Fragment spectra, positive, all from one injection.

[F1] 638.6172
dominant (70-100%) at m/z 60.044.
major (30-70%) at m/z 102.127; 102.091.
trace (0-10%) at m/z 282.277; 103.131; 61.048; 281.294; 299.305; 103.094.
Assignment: Ranked ion formulas (unconfirmed): C39H80N3O3+ (75% of fragment height). Low-mass fragments fit 102.127 C6H16N+, 102.091 C5H12NO+, 60.044 C2H6NO+. It comes off at 788 s.

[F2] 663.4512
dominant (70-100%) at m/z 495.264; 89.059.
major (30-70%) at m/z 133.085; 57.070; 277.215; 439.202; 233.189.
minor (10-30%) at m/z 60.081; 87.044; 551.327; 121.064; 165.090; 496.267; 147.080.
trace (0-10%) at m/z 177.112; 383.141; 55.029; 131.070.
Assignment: Ion C42H64O4P+, likely [M+H]+ of C42H63O4P; structure open. It comes off at 787 s.

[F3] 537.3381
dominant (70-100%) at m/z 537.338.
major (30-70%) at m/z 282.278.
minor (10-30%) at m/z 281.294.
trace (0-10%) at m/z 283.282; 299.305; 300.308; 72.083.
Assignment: The ion is C28H50NaO8+. This ion alone may not settle the call. It comes off at 786 s.

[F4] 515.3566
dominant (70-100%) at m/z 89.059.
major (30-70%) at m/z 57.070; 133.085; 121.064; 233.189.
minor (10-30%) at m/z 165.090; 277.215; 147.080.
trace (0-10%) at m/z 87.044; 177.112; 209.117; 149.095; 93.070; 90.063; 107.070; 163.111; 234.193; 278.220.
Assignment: Likely CC(C)(C)CC(C)(C)c1ccc(OCCOCCOCCOCCOCCOCCOCCO)cc1 (C28H50O8, [M+H]+). Likely class: Benzene and substituted derivatives. (p = 0.72). It comes off at 773 s.
Annotated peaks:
  277.215 C18H29O2+ (*CCOCCOc1ccc(C(C)(C)CC(C)(C)C)cc1)
  233.189 C16H25O+ (*CCOc1ccc(C(C)(C)CC(C)(C)C)cc1)
  209.117 C12H17O3+
  165.090 C10H13O2+
  147.080 C10H11O+
  121.064 C8H9O+
  87.044 C4H7O2+
  57.070 C4H9+ (*C(C)(C)C)
Chance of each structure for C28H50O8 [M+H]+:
  CC(C)(C)CC(C)(C)c1ccc(OCCOCCOCCOCCOCCOCCOCCO)cc1, p=0.72
  not listed, p=0.28

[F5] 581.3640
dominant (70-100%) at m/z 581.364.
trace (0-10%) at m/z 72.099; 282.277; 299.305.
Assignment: The ion is C30H54NaO9+. This ion alone may not settle the call. It comes off at 793 s.

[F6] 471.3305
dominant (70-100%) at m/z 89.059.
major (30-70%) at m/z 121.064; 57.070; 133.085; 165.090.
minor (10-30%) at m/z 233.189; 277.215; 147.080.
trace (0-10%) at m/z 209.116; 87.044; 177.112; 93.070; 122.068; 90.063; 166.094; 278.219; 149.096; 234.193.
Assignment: Tentatively CC(C)(C)CC(C)(C)c1ccc(OCCOCCOCCOCCOCCOCCO)cc1 (C26H46O7, [M+H]+). Likely class: Benzene and substituted derivatives. (p = 0.56). It comes off at 773 s.
Annotated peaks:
  277.215 C18H29O2+
  233.189 C16H25O+
  209.116 C12H17O3+
  165.090 C10H13O2+
  147.080 C10H11O+
  121.064 C8H9O+
  87.044 C4H7O2+
  57.070 C4H9+
Chance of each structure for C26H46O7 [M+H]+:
  CC(C)(C)CC(C)(C)c1ccc(OCCOCCOCCOCCOCCOCCO)cc1, p=0.56
  not listed, p=0.44

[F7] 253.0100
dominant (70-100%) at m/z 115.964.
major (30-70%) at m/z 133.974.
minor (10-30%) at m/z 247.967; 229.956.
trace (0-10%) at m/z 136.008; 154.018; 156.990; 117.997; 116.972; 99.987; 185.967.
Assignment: Reads as inorganic or metal-containing ion. (p = 0.80). It comes off at 777 s.

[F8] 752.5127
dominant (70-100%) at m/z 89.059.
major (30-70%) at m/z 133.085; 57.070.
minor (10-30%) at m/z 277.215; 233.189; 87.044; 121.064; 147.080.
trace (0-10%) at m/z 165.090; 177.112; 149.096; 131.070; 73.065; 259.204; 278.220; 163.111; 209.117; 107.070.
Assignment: Likely CC(C)(C)CC(C)(C)c1ccc(OCCOCCOCCOCCOCCOCCOCCOCCOCCOCCOCCOCCO)cc1 (C38H70O13, [M+NH4]+). Likely class: Benzene and substituted derivatives. (p = 0.75). It comes off at 795 s.
Annotated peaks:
  277.215 C18H29O2+ (*CCOCCOc1ccc(C(C)(C)CC(C)(C)C)cc1)
  233.189 C16H25O+ (*CCOc1ccc(C(C)(C)CC(C)(C)C)cc1)
  177.112 C8H17O4+ (*CCOCCOCCOCCO)
  165.090 C10H13O2+
  149.096 C10H13O+
  147.080 C10H11O+
  133.085 C6H13O3+ (*CCOCCOCCO)
  131.070 C6H11O3+
  121.064 C8H9O+
  89.059 C4H9O2+ (*CCOCCO)
  87.044 C4H7O2+
  57.070 C4H9+ (*C(C)(C)C)
Chance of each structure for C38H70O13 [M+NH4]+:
  CC(C)(C)CC(C)(C)c1ccc(OCCOCCOCCOCCOCCOCCOCCOCCOCCOCCOCCOCCO)cc1, p=0.75
  CCCCCCCCc1ccc(OCCOCCOCCOCCOCCOCCOCCOCCOCCOCCOCCOCCO)cc1, p=0.04
  not listed, p=0.21

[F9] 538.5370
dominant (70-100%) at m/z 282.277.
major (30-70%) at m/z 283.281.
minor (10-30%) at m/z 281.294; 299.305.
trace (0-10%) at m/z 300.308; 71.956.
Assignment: [M+H]+ of C34H68N2O2; a weak lead is N-[2-(hexadecanoylamino)ethyl]hexadecanamide, CCCCCCCCCCCCCCCC(=O)NCCNC(=O)CCCCCCCCCCCCCCC or something close to it. Likely class: Fatty Acyls. What was isolated is the M+1 isotope of that ion. (p = 0.62). It comes off at 788 s.

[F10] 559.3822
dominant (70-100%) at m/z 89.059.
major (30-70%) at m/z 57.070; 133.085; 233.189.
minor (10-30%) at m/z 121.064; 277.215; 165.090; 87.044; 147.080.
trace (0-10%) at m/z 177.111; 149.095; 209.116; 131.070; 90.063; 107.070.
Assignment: Likely Anapoe-X-114, CC(C)(C)CC(C)(C)c1ccc(OCCOCCOCCOCCOCCOCCOCCOCCO)cc1 (C30H54O9, [M+H]+). Likely class: Benzene and substituted derivatives. (p = 0.70). It comes off at 786 s.
Annotated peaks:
  277.215 C18H29O2+ (*CCOCCOc1ccc(C(C)(C)CC(C)(C)C)cc1)
  233.189 C16H25O+ (*CCOc1ccc(C(C)(C)CC(C)(C)C)cc1)
  177.111 C8H17O4+ (*CCOCCOCCOCCO)
  165.090 C10H13O2+
  149.095 C10H13O+
  147.080 C10H11O+
  133.085 C6H13O3+ (*CCOCCOCCO)
  121.064 C8H9O+
  89.059 C4H9O2+ (*CCOCCO)
  87.044 C4H7O2+
  57.070 C4H9+ (*C(C)(C)C)
Chance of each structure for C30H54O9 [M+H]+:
  Anapoe-X-114, CC(C)(C)CC(C)(C)c1ccc(OCCOCCOCCOCCOCCOCCOCCOCCO)cc1, p=0.70
  not listed, p=0.30

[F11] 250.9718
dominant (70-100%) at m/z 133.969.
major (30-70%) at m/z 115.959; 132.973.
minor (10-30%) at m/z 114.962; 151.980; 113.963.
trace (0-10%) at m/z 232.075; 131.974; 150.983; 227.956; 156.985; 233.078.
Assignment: Reads as inorganic or metal-containing ion. (p = 0.80). It comes off at 778 s.

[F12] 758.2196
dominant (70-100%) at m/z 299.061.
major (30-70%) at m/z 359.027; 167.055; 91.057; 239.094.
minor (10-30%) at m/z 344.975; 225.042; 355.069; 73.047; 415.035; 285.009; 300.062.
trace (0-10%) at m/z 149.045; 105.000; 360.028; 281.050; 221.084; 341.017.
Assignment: Reads as siloxane background ion. (p = 0.95). It comes off at 790 s.

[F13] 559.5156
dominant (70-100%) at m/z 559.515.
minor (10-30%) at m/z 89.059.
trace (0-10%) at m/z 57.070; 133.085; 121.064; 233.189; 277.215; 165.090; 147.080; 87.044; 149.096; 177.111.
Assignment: [M+Na]+ of C34H68N2O2; a weak lead is N-[2-(hexadecanoylamino)ethyl]hexadecanamide, CCCCCCCCCCCCCCCC(=O)NCCNC(=O)CCCCCCCCCCCCCCC or something close to it. Likely class: Fatty Acyls. This ion alone may not settle the call. (p = 0.62). It comes off at 787 s.
Annotated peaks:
  559.515 C34H68N2NaO2+ (precursor)
  277.215 C18H29O2+
  233.189 C16H25O+
  165.090 C10H13O2+
  149.096 C10H13O+
  147.080 C10H11O+
  121.064 C8H9O+
  87.044 C4H7O2+
  57.070 C4H9+

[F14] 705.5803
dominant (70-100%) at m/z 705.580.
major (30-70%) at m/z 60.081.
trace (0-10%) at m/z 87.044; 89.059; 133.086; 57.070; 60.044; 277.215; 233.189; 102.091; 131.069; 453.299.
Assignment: Low-mass fragments fit 133.086 C6H13O3+, 89.059 C4H9O2+, 87.044 C4H7O2+, 60.081 C3H10N+, 60.044 C2H6NO+, 57.070 C4H9+. It comes off at 771 s.

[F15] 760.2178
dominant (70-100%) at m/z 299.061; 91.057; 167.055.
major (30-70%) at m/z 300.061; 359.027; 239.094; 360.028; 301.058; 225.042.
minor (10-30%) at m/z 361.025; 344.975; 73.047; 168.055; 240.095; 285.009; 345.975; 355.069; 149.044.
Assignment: Reads as siloxane background ion. (p = 0.95). It comes off at 791 s.

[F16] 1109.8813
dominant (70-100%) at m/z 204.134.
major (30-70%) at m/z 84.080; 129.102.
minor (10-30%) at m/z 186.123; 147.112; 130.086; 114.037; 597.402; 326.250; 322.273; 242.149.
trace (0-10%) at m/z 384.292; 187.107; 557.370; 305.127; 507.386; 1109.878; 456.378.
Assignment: Low-mass fragments fit 147.112 C6H15N2O2+, 130.086 C6H12NO2+, 129.102 C6H13N2O+, 84.080 C5H10N+. Often a marker: 84.080 (lysine or pipecolate immonium); isomers are possible. It comes off at 788 s.

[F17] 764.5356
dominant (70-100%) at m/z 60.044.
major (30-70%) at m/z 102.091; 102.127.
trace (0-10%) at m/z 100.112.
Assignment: Low-mass fragments fit 102.127 C6H16N+, 102.091 C5H12NO+, 100.112 C6H14N+, 60.044 C2H6NO+. It comes off at 785 s.

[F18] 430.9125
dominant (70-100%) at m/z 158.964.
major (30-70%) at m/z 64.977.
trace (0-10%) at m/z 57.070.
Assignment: Reads as inorganic or metal-containing ion. (p = 0.65). It comes off at 783 s.

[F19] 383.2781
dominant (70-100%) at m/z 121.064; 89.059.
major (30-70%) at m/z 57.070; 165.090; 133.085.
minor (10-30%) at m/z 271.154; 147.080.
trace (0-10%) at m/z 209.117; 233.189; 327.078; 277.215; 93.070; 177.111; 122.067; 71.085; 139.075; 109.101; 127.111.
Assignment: Likely Triton X-45(n=4), CC(C)(C)CC(C)(C)c1ccc(OCCOCCOCCOCCO)cc1 (C22H38O5, [M+H]+). Likely class: Benzene and substituted derivatives. (p = 0.76). It comes off at 774 s.
Annotated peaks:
  277.215 C18H29O2+ (*CCOCCOc1ccc(C(C)(C)CC(C)(C)C)cc1)
  271.154 C14H23O5+ (*c1ccc(OCCOCCOCCOCCO)cc1)
  233.189 C16H25O+ (*CCOc1ccc(C(C)(C)CC(C)(C)C)cc1)
  209.117 C12H17O3+
  165.090 C10H13O2+
  147.080 C10H11O+
  121.064 C8H9O+
  57.070 C4H9+ (*C(C)(C)C)
Chance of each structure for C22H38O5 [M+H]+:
  Triton X-45(n=4), CC(C)(C)CC(C)(C)c1ccc(OCCOCCOCCOCCO)cc1, p=0.76
  not listed, p=0.24

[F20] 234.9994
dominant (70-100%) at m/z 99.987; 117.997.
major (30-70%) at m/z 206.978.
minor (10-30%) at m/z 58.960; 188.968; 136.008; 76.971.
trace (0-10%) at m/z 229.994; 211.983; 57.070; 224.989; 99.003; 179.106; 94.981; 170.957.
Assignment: Reads as inorganic or metal-containing ion. (p = 0.80). It comes off at 793 s.

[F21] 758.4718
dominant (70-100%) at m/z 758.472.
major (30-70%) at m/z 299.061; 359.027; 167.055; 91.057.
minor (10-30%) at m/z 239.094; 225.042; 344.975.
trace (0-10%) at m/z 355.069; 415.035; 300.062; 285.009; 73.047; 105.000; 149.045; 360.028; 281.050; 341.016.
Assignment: Reads as siloxane background ion. (p = 0.95). It comes off at 790 s.

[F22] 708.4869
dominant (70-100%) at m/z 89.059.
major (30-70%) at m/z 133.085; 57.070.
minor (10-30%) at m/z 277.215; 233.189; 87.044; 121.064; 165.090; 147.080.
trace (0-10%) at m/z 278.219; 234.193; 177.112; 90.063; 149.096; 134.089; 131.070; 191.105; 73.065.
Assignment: Likely Octoxynol-11, CC(C)(C)CC(C)(C)c1ccc(OCCOCCOCCOCCOCCOCCOCCOCCOCCOCCOCCO)cc1 (C36H66O12, [M+NH4]+). Likely class: Benzene and substituted derivatives. (p = 0.76). It comes off at 774 s.
Annotated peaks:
  277.215 C18H29O2+ (*CCOCCOc1ccc(C(C)(C)CC(C)(C)C)cc1)
  233.189 C16H25O+ (*CCOc1ccc(C(C)(C)CC(C)(C)C)cc1)
  177.112 C8H17O4+ (*CCOCCOCCOCCO)
  165.090 C10H13O2+
  149.096 C10H13O+
  147.080 C10H11O+
  133.085 C6H13O3+ (*CCOCCOCCO)
  131.070 C6H11O3+
  121.064 C8H9O+
  89.059 C4H9O2+ (*CCOCCO)
  87.044 C4H7O2+
  57.070 C4H9+ (*C(C)(C)C)
Chance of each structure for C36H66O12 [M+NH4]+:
  Octoxynol-11, CC(C)(C)CC(C)(C)c1ccc(OCCOCCOCCOCCOCCOCCOCCOCCOCCOCCOCCO)cc1, p=0.76
  CCCCCCCCc1ccc(OCCOCCOCCOCCOCCOCCOCCOCCOCCOCCOCCO)cc1, p=0.03
  not listed, p=0.21

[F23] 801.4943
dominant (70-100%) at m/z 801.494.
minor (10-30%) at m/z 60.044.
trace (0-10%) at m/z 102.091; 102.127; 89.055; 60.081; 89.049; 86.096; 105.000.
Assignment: The ion is C40H74NaO14+. This ion alone may not settle the call. It comes off at 779 s.

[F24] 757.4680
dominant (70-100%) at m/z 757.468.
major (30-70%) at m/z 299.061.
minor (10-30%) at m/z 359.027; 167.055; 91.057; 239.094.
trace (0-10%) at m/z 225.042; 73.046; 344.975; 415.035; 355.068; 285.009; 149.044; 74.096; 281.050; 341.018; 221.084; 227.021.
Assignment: The ion is C38H70NaO13+. This ion alone may not settle the call. It comes off at 793 s.

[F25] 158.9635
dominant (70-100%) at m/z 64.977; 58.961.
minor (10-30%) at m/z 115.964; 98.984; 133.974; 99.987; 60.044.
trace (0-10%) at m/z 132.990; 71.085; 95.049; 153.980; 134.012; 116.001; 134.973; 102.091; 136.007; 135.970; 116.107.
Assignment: Not annotated. It comes off at 782 s.

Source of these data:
Sample origin: Staphylococcus aureus
MS platform: Q Exactive Plus
This injection: material: purified lipoprotein Lpl1 tryptic digest; strain: SA113; extract: trypsin digest in MeOH/H2O 1:1
Dataset: Staphylococcus aureus lipopeptides
Keywords: Staphylococcus aureus, lipopeptides, septic arthritis
